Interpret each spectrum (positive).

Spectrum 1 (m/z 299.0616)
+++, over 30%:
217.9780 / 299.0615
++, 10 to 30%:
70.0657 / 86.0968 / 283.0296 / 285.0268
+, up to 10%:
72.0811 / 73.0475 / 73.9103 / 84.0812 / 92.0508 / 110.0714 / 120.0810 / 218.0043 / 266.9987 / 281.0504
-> Best ion formula, uncertain: C12H16N2O3PS+. This scan alone may not settle the call. Confidence 0.69. Retention 1.7 min.
Assigned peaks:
  m/z 299.0615 C12H16N2O3PS+ precursor
  m/z 283.0296 C11H12N2O3PS+ (loss of CH4)
  m/z 218.0043 C7H9NO3PS+ (loss of C5H7N)
  m/z 120.0810 C8H10N+
  m/z 86.0968 C5H12N+
  m/z 84.0812 C5H10N+
  m/z 72.0811 C4H10N+
  m/z 70.0657 C4H8N+

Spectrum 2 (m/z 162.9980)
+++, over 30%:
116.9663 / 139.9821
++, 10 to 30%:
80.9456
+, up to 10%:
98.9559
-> Reads as inorganic or metal-containing ion. Confidence 0.80. Retention 1.7 min.

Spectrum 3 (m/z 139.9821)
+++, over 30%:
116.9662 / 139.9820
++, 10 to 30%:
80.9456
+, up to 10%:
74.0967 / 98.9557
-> Reads as inorganic or metal-containing ion. Confidence 0.65. Retention 1.7 min.

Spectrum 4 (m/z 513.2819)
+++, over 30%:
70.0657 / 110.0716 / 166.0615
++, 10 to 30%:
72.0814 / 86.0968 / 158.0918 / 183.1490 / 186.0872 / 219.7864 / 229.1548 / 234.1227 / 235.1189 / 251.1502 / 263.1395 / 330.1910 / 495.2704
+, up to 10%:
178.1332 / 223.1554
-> Tentatively Angiotensin I/II (5-8), CCC(C)C(N)C(=O)NC(Cc1cnc[nH]1)C(=O)N1CCCC1C(=O)NC(Cc1ccccc1)C(=O)O or a related isomer (C26H36N6O5, [M+H]+). Class: Polypeptides. Confidence 0.51. Retention 1.7 min.
Assigned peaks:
  m/z 330.1910 C14H26N4O5+•
  m/z 263.1395 C14H19N2O3+
  m/z 251.1502 C12H19N4O2+
  m/z 235.1189 C11H15N4O2+
  m/z 234.1227 C10H14N6O+•
  m/z 229.1548 C11H21N2O3+
  m/z 223.1554 C11H19N4O+
  m/z 186.0872 C7H12N3O3+
  m/z 183.1490 C10H19N2O+
  m/z 178.1332 C10H16N3+
  m/z 166.0615 C7H8N3O2+
  m/z 158.0918 C6H12N3O2+
  m/z 110.0716 C5H8N3+
  m/z 86.0968 C5H12N+
  m/z 72.0814 C4H10N+
  m/z 70.0657 C4H8N+
Candidates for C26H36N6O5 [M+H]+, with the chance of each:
  Angiotensin I/II (5-8), CCC(C)C(N)C(=O)NC(Cc1cnc[nH]1)C(=O)N1CCCC1C(=O)NC(Cc1ccccc1)C(=O)O, p=29%
  CC(C)CC(N)C(=O)NC(Cc1cnc[nH]1)C(=O)N1CCCC1C(=O)NC(Cc1ccccc1)C(=O)O (in silico), p=7%
  none of these, p=64%

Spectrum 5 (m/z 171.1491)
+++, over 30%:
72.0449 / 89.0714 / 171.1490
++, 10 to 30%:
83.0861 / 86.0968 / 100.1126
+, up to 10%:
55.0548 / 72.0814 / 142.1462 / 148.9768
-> Likely formula C9H18N2O ([M+H]+, ion C9H19N2O+). Confidence 0.89. Retention 1.7 min.
Assigned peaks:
  m/z 171.1490 C9H19N2O+ precursor
  m/z 100.1126 C6H14N+ (loss of C3H5NO)
  m/z 89.0714 C3H9N2O+ (loss of C6H10)
  m/z 86.0968 C5H12N+ (loss of C4H7NO)
  m/z 83.0861 C6H11+ (loss of C3H8N2O)
  m/z 72.0814 C4H10N+ (loss of C5H9NO)
  m/z 72.0449 C3H6NO+ (loss of C6H13N)
  m/z 55.0548 C4H7+
Candidates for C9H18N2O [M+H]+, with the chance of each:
  3-Cyclohexyl-1,1-dimethylurea, CN(C)C(=O)NC1CCCCC1, p=28%
  none of these, p=72%

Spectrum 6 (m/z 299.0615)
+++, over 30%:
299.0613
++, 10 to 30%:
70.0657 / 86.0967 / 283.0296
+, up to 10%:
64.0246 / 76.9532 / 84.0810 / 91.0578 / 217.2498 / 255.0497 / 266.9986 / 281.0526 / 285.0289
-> Reads as metal adduct ion. Confidence 0.50. Retention 1.8 min.

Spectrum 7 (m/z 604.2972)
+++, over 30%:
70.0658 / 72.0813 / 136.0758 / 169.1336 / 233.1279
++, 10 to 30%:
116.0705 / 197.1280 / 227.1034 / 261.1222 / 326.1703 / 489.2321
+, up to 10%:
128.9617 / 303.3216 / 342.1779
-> Likely beta-casochemotide-1, CC(C)C(NC(=O)C1CCCN1C(=O)C(N)Cc1ccc(O)cc1)C(=O)NC(CCC(=O)O)C(=O)N1CCCC1C(=O)O or a close isomer (C29H41N5O9, [M+H]+). Class: Polypeptides. Confidence 0.76. Retention 1.8 min.
Assigned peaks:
  m/z 342.1779 C14H24N5O5+
  m/z 261.1222 C12H15N5O2+•
  m/z 227.1034 C10H15N2O4+
  m/z 197.1280 C10H17N2O2+
  m/z 169.1336 C9H17N2O+
  m/z 136.0758 C8H10NO+
  m/z 116.0705 C5H10NO2+
  m/z 72.0813 C4H10N+
  m/z 70.0658 C4H8N+
Candidates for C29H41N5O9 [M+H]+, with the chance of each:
  beta-casochemotide-1, CC(C)C(NC(=O)C1CCCN1C(=O)C(N)Cc1ccc(O)cc1)C(=O)NC(CCC(=O)O)C(=O)N1CCCC1C(=O)O, p=76%
  none of these, p=24%

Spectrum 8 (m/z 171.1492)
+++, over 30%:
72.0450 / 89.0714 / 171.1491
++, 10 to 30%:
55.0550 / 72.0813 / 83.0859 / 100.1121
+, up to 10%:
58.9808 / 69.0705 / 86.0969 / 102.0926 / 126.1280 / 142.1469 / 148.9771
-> Likely formula C9H18N2O ([M+H]+, ion C9H19N2O+). Confidence 0.89. Retention 1.8 min.
Assigned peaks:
  m/z 171.1491 C9H19N2O+ precursor
  m/z 126.1280 C8H16N+ (loss of CH3NO)
  m/z 100.1121 C6H14N+ (loss of C3H5NO)
  m/z 89.0714 C3H9N2O+ (loss of C6H10)
  m/z 86.0969 C5H12N+ (loss of C4H7NO)
  m/z 83.0859 C6H11+ (loss of C3H8N2O)
  m/z 72.0813 C4H10N+ (loss of C5H9NO)
  m/z 72.0450 C3H6NO+ (loss of C6H13N)
  m/z 55.0550 C4H7+
Candidates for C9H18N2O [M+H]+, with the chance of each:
  3-Cyclohexyl-1,1-dimethylurea, CN(C)C(=O)NC1CCCCC1, p=28%
  none of these, p=72%

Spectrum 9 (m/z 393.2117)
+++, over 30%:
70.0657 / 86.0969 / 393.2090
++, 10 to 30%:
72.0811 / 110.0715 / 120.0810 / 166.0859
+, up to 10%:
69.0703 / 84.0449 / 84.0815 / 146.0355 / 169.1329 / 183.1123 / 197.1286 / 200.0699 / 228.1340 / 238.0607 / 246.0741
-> Low-mass fragments fit 120.0810 C8H10N+, 110.0715 C5H8N3+, 86.0969 C5H12N+, 84.0449 C4H6NO+, 72.0811 C4H10N+, 70.0657 C4H8N+. Possible markers: 120.0810 (phenylalanine immonium), 86.0969 (leucine or isoleucine immonium), 70.0657 (proline immonium). Retention 1.8 min.

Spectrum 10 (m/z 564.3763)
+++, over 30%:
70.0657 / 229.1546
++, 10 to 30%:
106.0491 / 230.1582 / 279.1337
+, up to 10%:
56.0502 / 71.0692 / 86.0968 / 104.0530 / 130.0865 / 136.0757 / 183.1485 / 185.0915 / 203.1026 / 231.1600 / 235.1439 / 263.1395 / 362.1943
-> Low-mass fragments fit 136.0757 C8H10NO+, 70.0657 C4H8N+. Possible markers: 70.0657 (proline immonium). Retention 1.9 min.

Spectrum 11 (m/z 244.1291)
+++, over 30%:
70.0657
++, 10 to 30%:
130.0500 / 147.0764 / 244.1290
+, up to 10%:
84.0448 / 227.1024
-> Likely Pro-Gln, NC(=O)CCC(NC(=O)C1CCCN1)C(=O)O or a close isomer (C10H17N3O4, [M+H]+). Class: Carboxylic acids and derivatives. Confidence 0.84. Retention 1.9 min.
Assigned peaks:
  m/z 244.1290 C10H18N3O4+ precursor
  m/z 147.0764 C5H11N2O3+ (loss of C5H7NO)
  m/z 130.0500 C5H8NO3+
  m/z 70.0657 C4H8N+
Candidates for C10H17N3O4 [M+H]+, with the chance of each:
  Pro-Gln, NC(=O)CCC(NC(=O)C1CCCN1)C(=O)O, p=84%
  none of these, p=16%

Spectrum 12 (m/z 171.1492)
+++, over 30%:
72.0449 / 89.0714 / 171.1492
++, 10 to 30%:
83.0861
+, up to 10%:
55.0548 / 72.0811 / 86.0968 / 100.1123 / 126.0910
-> Likely formula C9H18N2O ([M+H]+, ion C9H19N2O+). Confidence 0.90. Retention 1.9 min.
Assigned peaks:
  m/z 171.1492 C9H19N2O+ precursor
  m/z 100.1123 C6H14N+ (loss of C3H5NO)
  m/z 89.0714 C3H9N2O+ (loss of C6H10)
  m/z 86.0968 C5H12N+ (loss of C4H7NO)
  m/z 83.0861 C6H11+ (loss of C3H8N2O)
  m/z 72.0811 C4H10N+ (loss of C5H9NO)
  m/z 72.0449 C3H6NO+ (loss of C6H13N)
  m/z 55.0548 C4H7+
Candidates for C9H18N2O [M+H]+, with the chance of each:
  3-Cyclohexyl-1,1-dimethylurea, CN(C)C(=O)NC1CCCCC1, p=28%
  none of these, p=72%

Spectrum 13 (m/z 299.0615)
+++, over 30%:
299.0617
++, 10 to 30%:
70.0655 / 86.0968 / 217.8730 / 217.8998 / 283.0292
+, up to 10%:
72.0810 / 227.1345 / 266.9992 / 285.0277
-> Low-mass fragments fit 86.0968 C5H12N+, 72.0810 C4H10N+, 70.0655 C4H8N+. Possible markers: 86.0968 (leucine or isoleucine immonium), 70.0655 (proline immonium). Retention 2.0 min.

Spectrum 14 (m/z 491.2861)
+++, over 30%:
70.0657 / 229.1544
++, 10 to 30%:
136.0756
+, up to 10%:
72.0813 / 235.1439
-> Best ion formula, uncertain: C25H39N4O6+. Confidence 0.89. Retention 2.0 min.
Assigned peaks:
  m/z 235.1439 C13H19N2O2+
  m/z 229.1544 C11H21N2O3+
  m/z 136.0756 C8H10NO+
  m/z 72.0813 C4H10N+
  m/z 70.0657 C4H8N+

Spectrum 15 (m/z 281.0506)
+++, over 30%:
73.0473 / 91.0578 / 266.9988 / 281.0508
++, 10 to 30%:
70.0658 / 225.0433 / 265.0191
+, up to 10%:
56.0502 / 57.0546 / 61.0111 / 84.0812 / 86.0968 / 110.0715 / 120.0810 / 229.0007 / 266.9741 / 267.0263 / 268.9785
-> Reads as siloxane background ion. Confidence 0.95. Retention 2.0 min.

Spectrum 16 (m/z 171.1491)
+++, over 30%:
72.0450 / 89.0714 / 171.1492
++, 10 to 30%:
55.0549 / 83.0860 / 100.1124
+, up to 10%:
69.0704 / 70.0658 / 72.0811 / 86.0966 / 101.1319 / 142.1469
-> Likely formula C9H18N2O ([M+H]+, ion C9H19N2O+). Confidence 0.89. Retention 2.0 min.
Assigned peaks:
  m/z 171.1492 C9H19N2O+ precursor
  m/z 100.1124 C6H14N+ (loss of C3H5NO)
  m/z 89.0714 C3H9N2O+ (loss of C6H10)
  m/z 86.0966 C5H12N+ (loss of C4H7NO)
  m/z 83.0860 C6H11+ (loss of C3H8N2O)
  m/z 72.0811 C4H10N+ (loss of C5H9NO)
  m/z 72.0450 C3H6NO+ (loss of C6H13N)
  m/z 55.0549 C4H7+
Candidates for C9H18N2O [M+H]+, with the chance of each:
  3-Cyclohexyl-1,1-dimethylurea, CN(C)C(=O)NC1CCCCC1, p=28%
  none of these, p=72%

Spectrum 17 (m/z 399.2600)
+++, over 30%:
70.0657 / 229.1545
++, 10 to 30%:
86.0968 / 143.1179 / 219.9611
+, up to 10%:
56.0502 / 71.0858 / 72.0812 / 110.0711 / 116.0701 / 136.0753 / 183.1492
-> Tentatively CCC(C)C(NC(=O)C1CCCN1C(=O)C(NC(=O)C(C)N)C(C)C)C(=O)O or a related isomer (C19H34N4O5, [M+H]+). Confidence 0.52. Retention 2.0 min.
Assigned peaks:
  m/z 229.1545 C11H21N2O3+
  m/z 143.1179 C7H15N2O+
  m/z 110.0711 C5H8N3+
  m/z 86.0968 C5H12N+
  m/z 72.0812 C4H10N+
  m/z 70.0657 C4H8N+
Candidates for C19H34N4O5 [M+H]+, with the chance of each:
  CCC(C)C(NC(=O)C1CCCN1C(=O)C(NC(=O)C(C)N)C(C)C)C(=O)O, p=19%
  CC(C)CC(NC(=O)C1CCCN1C(=O)C(NC(=O)C(C)N)C(C)C)C(=O)O (in silico), p=3%
  none of these, p=78%

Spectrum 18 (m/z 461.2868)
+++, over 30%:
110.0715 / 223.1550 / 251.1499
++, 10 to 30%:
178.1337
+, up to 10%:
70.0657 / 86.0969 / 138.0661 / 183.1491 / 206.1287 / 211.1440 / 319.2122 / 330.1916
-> Tentative formulas, best first: C23H37N6O4+ 0.10. Low-mass fragments fit 138.0661 C6H8N3O+, 110.0715 C5H8N3+, 86.0969 C5H12N+, 70.0657 C4H8N+. Possible markers: 110.0715 (histidine immonium). Retention 2.0 min.

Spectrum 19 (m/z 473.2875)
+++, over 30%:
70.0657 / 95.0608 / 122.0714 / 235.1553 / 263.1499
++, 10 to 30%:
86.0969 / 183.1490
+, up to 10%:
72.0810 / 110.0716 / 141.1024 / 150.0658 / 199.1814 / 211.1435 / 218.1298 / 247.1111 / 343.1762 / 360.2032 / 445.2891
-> Low-mass fragments fit 122.0714 C6H8N3+, 95.0608 C5H7N2+, 86.0969 C5H12N+, 70.0657 C4H8N+. Possible markers: 86.0969 (leucine or isoleucine immonium), 70.0657 (proline immonium). Retention 2.1 min.

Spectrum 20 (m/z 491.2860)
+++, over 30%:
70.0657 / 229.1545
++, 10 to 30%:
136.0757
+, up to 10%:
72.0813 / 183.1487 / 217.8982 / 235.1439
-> Best ion formula, uncertain: C25H39N4O6+. Confidence 0.89. Retention 2.1 min.
Assigned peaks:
  m/z 235.1439 C13H19N2O2+
  m/z 229.1545 C11H21N2O3+
  m/z 136.0757 C8H10NO+
  m/z 72.0813 C4H10N+
  m/z 70.0657 C4H8N+

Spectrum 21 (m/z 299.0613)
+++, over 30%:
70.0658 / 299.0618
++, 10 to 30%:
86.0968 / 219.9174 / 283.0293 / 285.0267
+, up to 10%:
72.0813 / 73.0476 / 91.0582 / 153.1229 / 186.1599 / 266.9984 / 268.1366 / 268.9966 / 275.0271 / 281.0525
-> Losses from the precursor: H2O to 281.0525. Low-mass fragments fit 86.0968 C5H12N+, 72.0813 C4H10N+. Possible markers: 86.0968 (leucine or isoleucine immonium). Retention 2.1 min.

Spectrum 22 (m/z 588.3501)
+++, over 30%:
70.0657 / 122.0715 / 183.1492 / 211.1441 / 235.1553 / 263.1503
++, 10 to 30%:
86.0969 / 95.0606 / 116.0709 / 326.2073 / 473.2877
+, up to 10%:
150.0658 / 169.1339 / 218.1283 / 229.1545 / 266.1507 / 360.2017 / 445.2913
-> Likely formula C29H45N7O6 ([M+H]+, ion C29H46N7O6+). Confidence 0.71. Retention 2.1 min.
Assigned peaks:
  m/z 473.2877 C24H37N6O4+
  m/z 326.2073 C16H28N3O4+
  m/z 266.1507 C13H20N3O3+
  m/z 229.1545 C11H21N2O3+
  m/z 218.1283 C12H16N3O+
  m/z 211.1441 C11H19N2O2+
  m/z 183.1492 C10H19N2O+
  m/z 169.1339 C9H17N2O+
  m/z 150.0658 C7H8N3O+
  m/z 122.0715 C6H8N3+
  m/z 116.0709 C5H10NO2+
  m/z 95.0606 C5H7N2+
  m/z 86.0969 C5H12N+
  m/z 70.0657 C4H8N+

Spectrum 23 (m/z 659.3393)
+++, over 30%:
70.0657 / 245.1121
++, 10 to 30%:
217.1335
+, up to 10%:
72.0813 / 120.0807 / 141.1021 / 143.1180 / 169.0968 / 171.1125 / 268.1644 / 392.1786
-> Likely CC(NC(=O)C(N)C(C)C)C(=O)N1CCCC1C(=O)NC(Cc1ccccc1)C(=O)N1CCCC1C(=O)NC(CCC(=O)O)C(=O)O or a close isomer (C32H46N6O9, [M+H]+). Confidence 0.74. Retention 2.1 min.
Assigned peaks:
  m/z 245.1121 C8H15N5O4+•
  m/z 217.1335 C13H17N2O+
  m/z 169.0968 C8H13N2O2+
  m/z 72.0813 C4H10N+
  m/z 70.0657 C4H8N+
Candidates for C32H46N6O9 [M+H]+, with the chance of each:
  CC(NC(=O)C(N)C(C)C)C(=O)N1CCCC1C(=O)NC(Cc1ccccc1)C(=O)N1CCCC1C(=O)NC(CCC(=O)O)C(=O)O, p=74%
  none of these, p=26%

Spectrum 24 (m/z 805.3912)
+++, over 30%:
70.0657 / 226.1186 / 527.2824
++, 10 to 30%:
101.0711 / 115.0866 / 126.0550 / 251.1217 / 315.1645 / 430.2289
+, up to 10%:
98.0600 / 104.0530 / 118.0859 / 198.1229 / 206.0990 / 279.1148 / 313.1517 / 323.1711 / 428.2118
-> Likely formula C37H56N8O10S ([M+H]+, ion C37H57N8O10S+). Confidence 0.78. Retention 2.1 min.
Assigned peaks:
  m/z 279.1148 C10H15N8S+
  m/z 226.1186 C10H16N3O3+
  m/z 126.0550 C6H8NO2+
  m/z 118.0859 C5H12NO2+
  m/z 115.0866 C5H11N2O+
  m/z 104.0530 C4H10NS+
  m/z 101.0711 C4H9N2O+
  m/z 98.0600 C5H8NO+
  m/z 70.0657 C4H8N+
Candidates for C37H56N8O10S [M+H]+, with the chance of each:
  CSCCC(N)C(=O)NC(Cc1ccccc1)C(=O)N1CCCC1C(=O)N1CCCC1C(=O)NC(CCC(N)=O)C(=O)NC(CO)C(=O)NC(C(=O)O)C(C)C (in silico), p=10%
  none of these, p=90%

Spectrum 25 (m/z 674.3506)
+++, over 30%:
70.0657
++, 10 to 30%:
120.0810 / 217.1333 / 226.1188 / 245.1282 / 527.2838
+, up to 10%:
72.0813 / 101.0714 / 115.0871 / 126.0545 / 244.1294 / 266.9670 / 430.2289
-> Tentatively CC(C)C(NC(=O)C(CO)NC(=O)C(CCC(N)=O)NC(=O)C1CCCN1C(=O)C1CCCN1C(=O)C(N)Cc1ccccc1)C(=O)O or a related isomer (C32H47N7O9, [M+H]+). Class: Polypeptides. Confidence 0.69. Retention 2.1 min.
Assigned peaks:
  m/z 527.2838 C23H39N6O8+
  m/z 245.1282 C14H17N2O2+
  m/z 244.1294 C10H18N3O4+
  m/z 226.1188 C10H16N3O3+
  m/z 217.1333 C13H17N2O+
  m/z 126.0545 C6H8NO2+
  m/z 120.0810 C8H10N+
  m/z 115.0871 C5H11N2O+
  m/z 101.0714 C4H9N2O+
  m/z 72.0813 C4H10N+
  m/z 70.0657 C4H8N+
Candidates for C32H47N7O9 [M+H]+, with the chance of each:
  CC(C)C(NC(=O)C(CO)NC(=O)C(CCC(N)=O)NC(=O)C1CCCN1C(=O)C1CCCN1C(=O)C(N)Cc1ccccc1)C(=O)O, p=69%
  none of these, p=31%

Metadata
Organisms in the study include: Botrytis cinerea, Bacillus subtilis
MS platform: Q Exactive HF
Preparation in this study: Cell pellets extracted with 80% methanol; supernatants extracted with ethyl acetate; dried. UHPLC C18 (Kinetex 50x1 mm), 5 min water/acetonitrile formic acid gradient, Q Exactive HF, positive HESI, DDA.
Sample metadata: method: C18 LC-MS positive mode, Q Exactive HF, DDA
Dataset: Botrytis-Bacillus - Interaction
Repository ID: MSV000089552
